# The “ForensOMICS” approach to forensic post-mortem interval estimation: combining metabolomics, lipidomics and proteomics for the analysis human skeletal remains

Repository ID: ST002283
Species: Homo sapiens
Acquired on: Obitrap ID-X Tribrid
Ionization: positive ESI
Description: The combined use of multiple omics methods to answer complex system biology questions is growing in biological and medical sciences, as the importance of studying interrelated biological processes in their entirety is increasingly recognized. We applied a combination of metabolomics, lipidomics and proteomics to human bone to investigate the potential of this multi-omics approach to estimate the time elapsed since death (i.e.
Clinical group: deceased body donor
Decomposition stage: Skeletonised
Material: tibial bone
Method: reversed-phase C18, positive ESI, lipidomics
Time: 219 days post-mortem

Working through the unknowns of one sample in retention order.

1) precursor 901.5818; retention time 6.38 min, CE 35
20-100%: 901.583 [C46H86NaO15+ precursor] | 5-20%: 739.531 [C40H76NaO10+],133.085 | 0-5%: 177.111 [C8H17O4+],117.091 [C6H13O2+],546.373,337.155,446.988,245.766,159.836,156.995,108.107,106.142
Interpretation: Ion C46H86NaO15+, likely [M+Na]+ of C46H86O15; structure open. Another ion of the same compound would help confirm this. (p = 0.81) The spectrum may be mixed.

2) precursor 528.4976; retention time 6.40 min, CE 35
20-100%: 510.487 [C32H64NO3+ loss of H2O],89.059,133.085,511.411,90.063,85.101 [C6H13+] | 5-20%: 270.278 [C17H36NO+],73.028 [C3H5O2+],87.044 [C4H7O2+],177.111,329.205,71.085 [C5H11+],134.089,252.269 [C17H34N+],492.476 [C32H62NO2+ loss of 2 H2O],178.115,221.138,327.202,328.205,102.067,283.174,95.085 [C7H11+],333.781,97.101 [C7H13+],291.830
Interpretation: Ion C32H66NO4+, likely [M+H]+ of C32H65NO4; structure open. (p = 0.93) The spectrum may be mixed.

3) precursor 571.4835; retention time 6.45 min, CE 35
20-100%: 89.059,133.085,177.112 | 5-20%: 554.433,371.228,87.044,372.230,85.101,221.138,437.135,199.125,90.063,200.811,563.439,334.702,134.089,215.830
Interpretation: Fragments with one fitting formula: 89.059 C4H9O2+, 87.044 C4H7O2+, 85.101 C6H13+. Possible markers: 89.059 (polyethylene glycol unit).

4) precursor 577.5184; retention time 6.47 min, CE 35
20-100%: 89.059,577.517 [C37H69O4+ precursor],133.085,177.112,73.028 [C3H5O2+] | 5-20%: 87.044 [C4H7O2+],221.138,560.387,83.085 [C6H11+],95.085 [C7H11+],199.125,117.091 [C6H13O2+],85.101 [C6H13+],73.064 [C4H9O+],476.763,80.054,265.253,102.067,343.356 [C22H47O2+],355.254,148.830,410.142,295.752,155.006,470.982,79.027
Interpretation: Ion formula C37H69O4+; adduct and structure open. Likely class: Glycerolipids. This scan alone may not settle the call. (p = 0.97) The spectrum may be mixed.

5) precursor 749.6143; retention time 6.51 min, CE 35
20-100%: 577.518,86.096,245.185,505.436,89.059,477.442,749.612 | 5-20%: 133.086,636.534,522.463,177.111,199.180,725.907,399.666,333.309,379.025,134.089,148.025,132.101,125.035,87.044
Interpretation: Fragments with one fitting formula: 132.101 C6H14NO2+, 89.059 C4H9O2+, 87.044 C4H7O2+, 86.096 C5H12N+. Possible markers: 89.059 (polyethylene glycol unit), 86.096 (leucine or isoleucine immonium). The spectrum may be mixed.

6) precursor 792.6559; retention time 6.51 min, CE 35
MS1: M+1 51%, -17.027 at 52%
20-100%: 245.185 [C12H25N2O3+],86.096 [C5H12N+],503.457 [C32H59N2O2+],531.451 [C33H59N2O3+],662.546 [C39H72N3O5+],775.629 [C45H83N4O6+ loss of NH3] | 5-20%: 603.533 [C39H71O4+],199.180 [C11H23N2O+],747.634 [C44H83N4O5+ loss of CH3NO],549.462 [C33H61N2O4+],227.175 [C12H23N2O2+],358.270 [C18H36N3O4+],644.535 [C39H70N3O4+],616.540 [C38H70N3O3+],200.164 [C11H22NO2+],390.373 [C26H48NO+],132.101 [C6H14NO2+],418.368 [C27H48NO2+],548.478 [C33H62N3O3+],427.291 [C21H39N4O5+],374.378 [C26H48N+] | 0-5%: 110.096 [C7H12N+],89.059,485.446,133.086,634.550,155.117,154.158
Interpretation: Ion C45H86N5O6+, likely [M+NH4]+ of C45H82N4O6; structure open. (p = 0.72)

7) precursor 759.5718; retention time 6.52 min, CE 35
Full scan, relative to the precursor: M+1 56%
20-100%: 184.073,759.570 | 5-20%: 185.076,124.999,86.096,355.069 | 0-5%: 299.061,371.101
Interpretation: A weak lead: PC 34:2, C42H80NO8P, [M+H]+. What was isolated is the M+1 isotope of that ion. (p = 0.50)

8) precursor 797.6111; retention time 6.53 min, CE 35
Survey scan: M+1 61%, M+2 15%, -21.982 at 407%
20-100%: 797.611 [C45H82N4NaO6+ precursor],684.527 | 5-20%: 571.443,654.516 | 0-5%: 767.599 [C44H80N4NaO5+ loss of CH2O],638.523,195.002,525.438,458.359,541.433,227.200 [C14H27O2+],228.203,279.167,371.665,472.497
Interpretation: Ion formula probably C45H82N4NaO6+. Another ion of the same compound would help confirm this. (p = 0.73)

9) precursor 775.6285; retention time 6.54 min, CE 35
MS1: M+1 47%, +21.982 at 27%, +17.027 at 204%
20-100%: 245.185 [C12H25N2O3+],86.096 [C5H12N+],531.452 [C33H59N2O3+],503.457 [C32H59N2O2+],662.546 | 5-20%: 199.180 [C11H23N2O+],227.175 [C12H23N2O2+],549.462 [C33H61N2O4+],603.535,775.624 [C45H83N4O6+ precursor],747.637,200.164 [C11H22NO2+],616.541,132.101 [C6H14NO2+],644.535 [C39H70N3O4+],548.479,418.369,155.117 [C8H15N2O+],390.374,374.378 [C26H48N+],358.271 | 0-5%: 634.553 [C43H72NO2+],110.096 [C7H12N+],436.379,127.123,770.783,247.048,427.293
Interpretation: Ion C45H83N4O6+, likely [M+H]+ of C45H82N4O6; structure open. (p = 0.73)

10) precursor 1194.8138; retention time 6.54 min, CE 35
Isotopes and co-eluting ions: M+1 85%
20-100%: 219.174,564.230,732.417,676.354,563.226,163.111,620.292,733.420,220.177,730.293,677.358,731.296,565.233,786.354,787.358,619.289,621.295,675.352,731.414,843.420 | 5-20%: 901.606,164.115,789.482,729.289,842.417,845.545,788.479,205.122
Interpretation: Ion formula probably C73H112NO12+. Another ion of the same compound would help confirm this.

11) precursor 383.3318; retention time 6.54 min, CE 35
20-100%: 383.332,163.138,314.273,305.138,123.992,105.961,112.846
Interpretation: Ion formula probably C27H43O+. This scan alone may not settle the call. Much of the strong signal is not assigned to this ion.

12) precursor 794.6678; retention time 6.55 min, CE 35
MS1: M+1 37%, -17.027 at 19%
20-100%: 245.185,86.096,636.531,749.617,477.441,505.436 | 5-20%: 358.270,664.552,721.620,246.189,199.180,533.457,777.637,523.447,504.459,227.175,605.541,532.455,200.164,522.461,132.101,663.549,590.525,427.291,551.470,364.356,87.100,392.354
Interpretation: Fragments with one fitting formula: 132.101 C6H14NO2+, 86.096 C5H12N+. Possible markers: 86.096 (leucine or isoleucine immonium).

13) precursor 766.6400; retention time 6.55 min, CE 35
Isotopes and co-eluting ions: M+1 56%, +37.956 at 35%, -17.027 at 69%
20-100%: 245.185 [C12H25N2O3+],86.096 [C5H12N+],577.518 [C37H69O4+],477.441 [C30H57N2O2+],505.437 [C31H57N2O3+],636.531,749.615 [C43H81N4O6+ loss of NH3],721.620 [C42H81N4O5+ loss of CH3NO],523.446 [C31H59N2O4+] | 5-20%: 227.175 [C12H23N2O2+],199.180 [C11H23N2O+],358.270 [C18H36N3O4+],618.518 [C37H68N3O4+],132.101 [C6H14NO2+],95.085 [C7H11+],392.352 [C25H46NO2+],522.463,184.073,200.164 [C11H22NO2+] | 0-5%: 364.358,590.529 [C41H68NO+],133.085,348.363 [C24H46N+],127.123 [C7H15N2+],459.431,766.636 [C43H84N5O6+ precursor],449.446,404.283
Interpretation: Ion formula probably C43H84N5O6+. (p = 0.56)

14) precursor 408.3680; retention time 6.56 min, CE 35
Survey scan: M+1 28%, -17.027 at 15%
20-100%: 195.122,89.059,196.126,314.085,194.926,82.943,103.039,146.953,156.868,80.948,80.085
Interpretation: Ion formula probably C22H50NO5+. The call may need more than this one scan.

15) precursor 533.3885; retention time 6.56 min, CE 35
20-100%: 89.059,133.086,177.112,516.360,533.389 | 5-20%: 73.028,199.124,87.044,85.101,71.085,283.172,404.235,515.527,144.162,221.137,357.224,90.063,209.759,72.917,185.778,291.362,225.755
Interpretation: Fragments with one fitting formula: 89.059 C4H9O2+, 87.044 C4H7O2+, 85.101 C6H13+, 73.028 C3H5O2+, 71.085 C5H11+. Possible markers: 89.059 (polyethylene glycol unit).
